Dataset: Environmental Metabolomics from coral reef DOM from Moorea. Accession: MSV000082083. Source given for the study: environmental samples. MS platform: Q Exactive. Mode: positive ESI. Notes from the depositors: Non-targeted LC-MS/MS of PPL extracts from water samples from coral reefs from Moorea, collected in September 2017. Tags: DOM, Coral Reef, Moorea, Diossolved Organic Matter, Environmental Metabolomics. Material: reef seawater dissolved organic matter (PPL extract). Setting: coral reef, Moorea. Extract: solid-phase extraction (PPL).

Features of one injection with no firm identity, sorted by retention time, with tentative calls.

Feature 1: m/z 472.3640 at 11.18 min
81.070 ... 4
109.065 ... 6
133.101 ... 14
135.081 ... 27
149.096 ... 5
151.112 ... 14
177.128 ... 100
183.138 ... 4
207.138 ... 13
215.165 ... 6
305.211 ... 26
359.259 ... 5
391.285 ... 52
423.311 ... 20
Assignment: Tentative composition C26H50NO6+.
Annotated peaks: m/z 81.070 C6H9+ | m/z 109.065 C7H9O+ | m/z 133.101 C10H13+ | m/z 135.081 C9H11O+ | m/z 149.096 C10H13O+ | m/z 151.112 C10H15O+ | m/z 177.128 C12H17O+ | m/z 183.138 C11H19O2+ | m/z 207.138 C13H19O2+ | m/z 215.165 C12H23O3+ | m/z 359.259 C23H35O3+ (C3H15NO3 lost) | m/z 391.285 C24H39O4+ (C2H11NO2 lost) | m/z 423.311 C25H43O5+ (CH7NO lost)

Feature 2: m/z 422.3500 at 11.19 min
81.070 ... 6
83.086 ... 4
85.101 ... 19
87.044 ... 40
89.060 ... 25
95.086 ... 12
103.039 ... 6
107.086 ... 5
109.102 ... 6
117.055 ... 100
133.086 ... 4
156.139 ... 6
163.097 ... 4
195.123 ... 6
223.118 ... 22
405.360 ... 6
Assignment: Tentatively methyl 2-[2-[2-(2-tridecoxyethoxy)ethoxy]ethoxy]acetate, CCCCCCCCCCCCCOCCOCCOCCOCC(=O)OC or a related isomer (C22H44O6, [M+NH4]+).
Annotated peaks: m/z 81.070 C6H9+ | m/z 83.086 C6H11+ | m/z 85.101 C6H13+ | m/z 87.044 C4H7O2+ | m/z 95.086 C7H11+ | m/z 103.039 C4H7O3+ | m/z 107.086 C8H11+ | m/z 109.102 C8H13+ | m/z 117.055 C5H9O3+ | m/z 156.139 C9H18NO+ | m/z 163.097 C7H15O4+ | m/z 195.123 C8H19O5+ | m/z 223.118 C9H19O6+ (C13H29N lost)
Chance of each structure for C22H44O6 [M+NH4]+: methyl 2-[2-[2-(2-tridecoxyethoxy)ethoxy]ethoxy]acetate, CCCCCCCCCCCCCOCCOCCOCCOCC(=O)OC (58%) | something else (42%)

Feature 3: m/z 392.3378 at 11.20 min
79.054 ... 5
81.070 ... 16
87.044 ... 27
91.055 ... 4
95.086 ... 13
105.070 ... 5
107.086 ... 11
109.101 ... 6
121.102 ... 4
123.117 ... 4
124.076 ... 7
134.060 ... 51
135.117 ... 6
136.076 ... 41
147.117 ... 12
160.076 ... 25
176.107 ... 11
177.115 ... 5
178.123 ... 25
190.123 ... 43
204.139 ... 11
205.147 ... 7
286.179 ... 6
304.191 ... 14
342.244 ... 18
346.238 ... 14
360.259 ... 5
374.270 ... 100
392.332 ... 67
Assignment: Low-mass fragments fit 147.117 C11H15+, 136.076 C8H10NO+, 135.117 C10H15+, 124.076 C7H10NO+, 109.101 C8H13+, 107.086 C8H11+, 95.086 C7H11+, 87.044 C4H7O2+, 81.070 C6H9+. Possible markers: 136.076 (tyrosine immonium). Formula: undetermined. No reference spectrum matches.

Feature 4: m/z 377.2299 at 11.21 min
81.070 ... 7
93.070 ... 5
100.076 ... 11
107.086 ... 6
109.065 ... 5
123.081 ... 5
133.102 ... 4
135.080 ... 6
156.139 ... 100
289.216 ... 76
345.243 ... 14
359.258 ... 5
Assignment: Low-mass fragments fit 156.139 C9H18NO+, 135.080 C9H11O+, 123.081 C8H11O+, 107.086 C8H11+, 100.076 C5H10NO+, 93.070 C7H9+, 81.070 C6H9+. Formula: undetermined. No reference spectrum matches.

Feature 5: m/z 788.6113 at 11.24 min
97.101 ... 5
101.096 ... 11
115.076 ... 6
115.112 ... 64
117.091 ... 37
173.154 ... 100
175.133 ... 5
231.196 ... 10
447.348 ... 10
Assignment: Likely formula C40H82O13 ([M+NH4]+, ion C40H86NO13+). Likely class: Organooxygen compounds.
Annotated peaks: m/z 97.101 C7H13+ | m/z 101.096 C6H13O+ | m/z 115.076 C6H11O2+ | m/z 115.112 C7H15O+ | m/z 117.091 C6H13O2+ | m/z 173.154 C10H21O2+ | m/z 175.133 C9H19O3+ | m/z 231.196 C13H27O3+
Chance of each structure for C40H82O13 [M+NH4]+: CCCCOCC(C)OCC(C)OCC(C)OCC(C)OCC(C)OCC(C)OCC(C)OCC(C)OCC(C)OCC(C)OCC(C)OCC(C)O (49%) | CCCCOC(C)COC(C)COC(C)COC(C)COC(C)COC(C)COC(C)COC(C)COC(C)COC(C)COC(C)COC(C)CO (15%) | something else (36%)

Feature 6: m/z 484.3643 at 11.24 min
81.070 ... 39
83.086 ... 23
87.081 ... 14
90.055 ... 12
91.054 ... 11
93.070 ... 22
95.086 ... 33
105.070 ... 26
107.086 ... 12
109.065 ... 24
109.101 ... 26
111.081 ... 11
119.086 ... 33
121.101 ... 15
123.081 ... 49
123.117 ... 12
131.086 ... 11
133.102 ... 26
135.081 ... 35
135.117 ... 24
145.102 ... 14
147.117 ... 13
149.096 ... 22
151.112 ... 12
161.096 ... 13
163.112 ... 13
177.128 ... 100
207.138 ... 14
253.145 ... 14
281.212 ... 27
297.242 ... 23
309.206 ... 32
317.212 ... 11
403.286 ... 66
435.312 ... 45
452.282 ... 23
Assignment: Likely formula C27H46O6 ([M+NH4]+, ion C27H50NO6+).
Annotated peaks: m/z 81.070 C6H9+ | m/z 83.086 C6H11+ | m/z 87.081 C5H11O+ | m/z 91.054 C7H7+ | m/z 93.070 C7H9+ | m/z 95.086 C7H11+ | m/z 105.070 C8H9+ | m/z 107.086 C8H11+ | m/z 109.065 C7H9O+ | m/z 109.101 C8H13+ | m/z 111.081 C7H11O+ | m/z 119.086 C9H11+ | m/z 121.101 C9H13+ | m/z 123.081 C8H11O+ | m/z 123.117 C9H15+ | m/z 131.086 C10H11+ | m/z 133.102 C10H13+ | m/z 135.081 C9H11O+ | m/z 135.117 C10H15+ | m/z 145.102 C11H13+ | m/z 147.117 C11H15+ | m/z 149.096 C10H13O+ | m/z 151.112 C10H15O+ | m/z 161.096 C11H13O+ | m/z 163.112 C11H15O+ | m/z 177.128 C12H17O+ | m/z 207.138 C13H19O2+ | m/z 281.212 C17H29O3+ | m/z 297.242 C18H33O3+ (C9H17NO3 lost) | m/z 309.206 C18H29O4+ (C9H21NO2 lost) | m/z 403.286 C25H39O4+ (C2H11NO2 lost) | m/z 435.312 C26H43O5+ (CH7NO lost)

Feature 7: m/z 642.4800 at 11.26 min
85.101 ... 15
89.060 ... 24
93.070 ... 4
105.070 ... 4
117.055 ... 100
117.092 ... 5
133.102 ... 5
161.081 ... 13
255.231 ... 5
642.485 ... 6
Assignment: Tentatively CCCCCCCCCCCCCOCCOCCOCCOCCOCCOCCOCCOCCOCC(=O)OC or a related isomer (C32H64O11, [M+NH4]+). Likely class: Carboxylic acids and derivatives.
Annotated peaks: m/z 85.101 C6H13+ | m/z 89.060 C4H9O2+ | m/z 93.070 C7H9+ | m/z 105.070 C8H9+ | m/z 117.055 C5H9O3+ | m/z 117.092 C6H13O2+ | m/z 133.102 C10H13+ | m/z 161.081 C7H13O4+ | m/z 255.231 C16H31O2+ | m/z 642.485 precursor
Chance of each structure for C32H64O11 [M+NH4]+: CCCCCCCCCCCCCOCCOCCOCCOCCOCCOCCOCCOCCOCC(=O)OC (54%) | something else (46%)

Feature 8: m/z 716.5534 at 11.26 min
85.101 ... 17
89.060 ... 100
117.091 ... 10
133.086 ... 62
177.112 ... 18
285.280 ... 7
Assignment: Tentatively CCCCCCCCCCCCCCOCCOCCOCCOCCOCCOCCOCCOCCOCCOCCOCCO or a related isomer (C36H74O12, [M+NH4]+). Likely class: Organooxygen compounds.
Annotated peaks: m/z 85.101 C6H13+ | m/z 89.060 C4H9O2+ | m/z 117.091 C6H13O2+ | m/z 133.086 C6H13O3+ | m/z 177.112 C8H17O4+ | m/z 285.280 C18H37O2+
Chance of each structure for C36H74O12 [M+NH4]+: CCCCCCCCCCCCCCOCCOCCOCCOCCOCCOCCOCCOCCOCCOCCOCCO (53%) | something else (47%)

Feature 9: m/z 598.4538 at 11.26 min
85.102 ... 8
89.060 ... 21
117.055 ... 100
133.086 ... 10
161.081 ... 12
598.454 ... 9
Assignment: Tentatively CCCCCCCCCCCCCOCCOCCOCCOCCOCCOCCOCCOCC(=O)OC or a related isomer (C30H60O10, [M+NH4]+). Likely class: Carboxylic acids and derivatives.
Annotated peaks: m/z 85.102 C6H13+ | m/z 89.060 C4H9O2+ | m/z 117.055 C5H9O3+ | m/z 133.086 C6H13O3+ | m/z 161.081 C7H13O4+ | m/z 598.454 precursor
Chance of each structure for C30H60O10 [M+NH4]+: CCCCCCCCCCCCCOCCOCCOCCOCCOCCOCCOCCOCC(=O)OC (62%) | something else (38%)

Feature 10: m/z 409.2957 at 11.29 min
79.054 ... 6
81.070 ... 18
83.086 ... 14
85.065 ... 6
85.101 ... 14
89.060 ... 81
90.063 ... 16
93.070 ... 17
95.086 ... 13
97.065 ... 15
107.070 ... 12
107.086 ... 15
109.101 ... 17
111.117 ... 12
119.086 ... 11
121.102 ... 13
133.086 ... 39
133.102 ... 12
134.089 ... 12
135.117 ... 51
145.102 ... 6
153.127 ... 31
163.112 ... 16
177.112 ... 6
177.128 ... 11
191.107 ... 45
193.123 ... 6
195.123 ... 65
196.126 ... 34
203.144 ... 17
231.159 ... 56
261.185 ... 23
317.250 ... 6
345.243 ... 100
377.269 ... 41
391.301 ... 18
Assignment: Likely formula C24H40O5 ([M+H]+, ion C24H41O5+).
Annotated peaks: m/z 79.054 C6H7+ | m/z 81.070 C6H9+ | m/z 83.086 C6H11+ | m/z 85.065 C5H9O+ | m/z 85.101 C6H13+ | m/z 93.070 C7H9+ | m/z 95.086 C7H11+ | m/z 97.065 C6H9O+ | m/z 107.070 C4H11O3+ | m/z 107.086 C8H11+ | m/z 109.101 C8H13+ | m/z 111.117 C8H15+ | m/z 119.086 C9H11+ | m/z 121.102 C9H13+ | m/z 133.102 C10H13+ | m/z 135.117 C10H15+ | m/z 145.102 C11H13+ | m/z 153.127 C10H17O+ | m/z 163.112 C11H15O+ | m/z 177.128 C12H17O+ | m/z 191.107 C12H15O2+ | m/z 193.123 C12H17O2+ | m/z 195.123 C8H19O5+ | m/z 203.144 C14H19O+ | m/z 231.159 C12H23O4+ (C12H18O lost) | m/z 261.185 C17H25O2+ (C7H16O3 lost) | m/z 345.243 C22H33O3+ (C2H8O2 lost) | m/z 377.269 C23H37O4+ (CH4O lost)

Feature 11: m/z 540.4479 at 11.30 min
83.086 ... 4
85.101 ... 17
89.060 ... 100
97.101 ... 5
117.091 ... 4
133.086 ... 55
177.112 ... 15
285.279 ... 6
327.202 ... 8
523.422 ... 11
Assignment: Tentatively CCCCCCCCCCCCCCOCCOCCOCCOCCOCCOCCOCCO or a related isomer (C28H58O8, [M+NH4]+). Likely class: Organooxygen compounds.
Annotated peaks: m/z 83.086 C6H11+ | m/z 85.101 C6H13+ | m/z 97.101 C7H13+ | m/z 117.091 C6H13O2+ | m/z 285.279 C18H37O2+ | m/z 327.202 C14H31O8+ | m/z 523.422 C28H59O8+ (NH3 lost)
Chance of each structure for C28H58O8 [M+NH4]+: CCCCCCCCCCCCCCOCCOCCOCCOCCOCCOCCOCCO (53%) | something else (47%)

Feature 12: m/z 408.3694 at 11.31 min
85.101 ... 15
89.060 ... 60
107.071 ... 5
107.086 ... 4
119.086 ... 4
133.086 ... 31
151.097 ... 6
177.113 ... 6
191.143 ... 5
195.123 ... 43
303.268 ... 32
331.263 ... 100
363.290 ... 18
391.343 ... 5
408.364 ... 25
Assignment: Likely formula C22H46O5 ([M+NH4]+, ion C22H50NO5+).

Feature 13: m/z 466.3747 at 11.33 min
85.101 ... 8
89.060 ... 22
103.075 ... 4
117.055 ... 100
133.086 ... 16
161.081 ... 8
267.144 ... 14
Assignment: Tentatively CCCCCCCCCCCCCOCCOCCOCCOCCOCC(=O)OC or a related isomer (C24H48O7, [M+NH4]+). Likely class: Carboxylic acids and derivatives.
Annotated peaks: m/z 85.101 C6H13+ | m/z 103.075 C5H11O2+ | m/z 117.055 C5H9O3+ | m/z 161.081 C7H13O4+ | m/z 267.144 C11H23O7+ (C13H29N lost)
Chance of each structure for C24H48O7 [M+NH4]+: CCCCCCCCCCCCCOCCOCCOCCOCCOCC(=O)OC (62%) | something else (38%)

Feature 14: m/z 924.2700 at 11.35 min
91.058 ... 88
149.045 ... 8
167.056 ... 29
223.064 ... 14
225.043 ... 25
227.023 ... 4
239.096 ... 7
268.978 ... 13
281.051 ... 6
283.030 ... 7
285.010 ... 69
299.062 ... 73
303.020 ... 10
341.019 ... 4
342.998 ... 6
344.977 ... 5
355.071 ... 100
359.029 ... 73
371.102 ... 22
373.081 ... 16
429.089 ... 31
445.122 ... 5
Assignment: Reads as siloxane background ion.

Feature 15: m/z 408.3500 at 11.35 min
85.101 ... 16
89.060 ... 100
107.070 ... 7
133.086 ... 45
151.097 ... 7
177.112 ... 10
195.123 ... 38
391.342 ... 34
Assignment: Low-mass fragments fit 151.097 C6H15O4+, 133.086 C6H13O3+, 107.070 C4H11O3+, 89.060 C4H9O2+, 85.101 C6H13+. Possible markers: 133.086 (polyethylene glycol unit), 89.060 (polyethylene glycol unit). Formula: undetermined. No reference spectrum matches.
